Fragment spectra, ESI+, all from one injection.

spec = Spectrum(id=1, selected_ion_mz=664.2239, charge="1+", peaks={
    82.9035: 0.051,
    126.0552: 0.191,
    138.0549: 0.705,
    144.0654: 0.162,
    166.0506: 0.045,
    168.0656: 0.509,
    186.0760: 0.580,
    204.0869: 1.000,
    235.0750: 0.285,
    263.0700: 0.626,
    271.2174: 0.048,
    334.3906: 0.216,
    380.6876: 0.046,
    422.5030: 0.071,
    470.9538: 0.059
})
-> Ion formula probably C29H39NNaO15+. Another ion of the same compound would help confirm this. Estimated probability 0.54. RT 280 s.
Assigned peaks: 263.0700 C17H11O3+ | 235.0750 C16H11O2+ | 204.0869 C8H14NO5+ | 186.0760 C8H12NO4+ | 168.0656 C8H10NO3+ | 166.0506 C8H8NO3+ | 144.0654 C6H10NO3+ | 138.0549 C7H8NO2+ | 126.0552 C6H8NO2+

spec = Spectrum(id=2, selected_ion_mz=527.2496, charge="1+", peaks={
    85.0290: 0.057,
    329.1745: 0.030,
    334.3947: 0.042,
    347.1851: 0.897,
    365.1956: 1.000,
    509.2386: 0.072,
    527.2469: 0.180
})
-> C26H39O11+; most likely C26H38O11 as [M+H]+. No structure assigned. Estimated probability 0.82. RT 321 s.
Assigned peaks: 527.2469 C26H39O11+ precursor | 509.2386 C26H37O10+ loss of H2O | 365.1956 C20H29O6+ | 347.1851 C20H27O5+ | 85.0290 C4H5O2+

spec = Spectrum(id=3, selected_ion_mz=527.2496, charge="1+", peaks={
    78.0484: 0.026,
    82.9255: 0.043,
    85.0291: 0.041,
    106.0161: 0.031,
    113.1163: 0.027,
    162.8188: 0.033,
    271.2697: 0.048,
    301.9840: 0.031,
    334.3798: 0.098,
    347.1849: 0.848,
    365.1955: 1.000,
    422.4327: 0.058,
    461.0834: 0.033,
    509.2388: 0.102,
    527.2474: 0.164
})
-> C26H39O11+; most likely C26H38O11 as [M+H]+. No structure assigned. Estimated probability 0.81. RT 321 s.
Assigned peaks: 527.2474 C26H39O11+ precursor | 509.2388 C26H37O10+ loss of H2O | 365.1955 C20H29O6+ | 347.1849 C20H27O5+ | 85.0291 C4H5O2+

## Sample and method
Species: Salvia verticillata
Acquired on: Orbitrap Fusion
Material: stem
Setting: botanical garden, adult live plants
Study: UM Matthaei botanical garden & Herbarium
Tags: Plant peptides
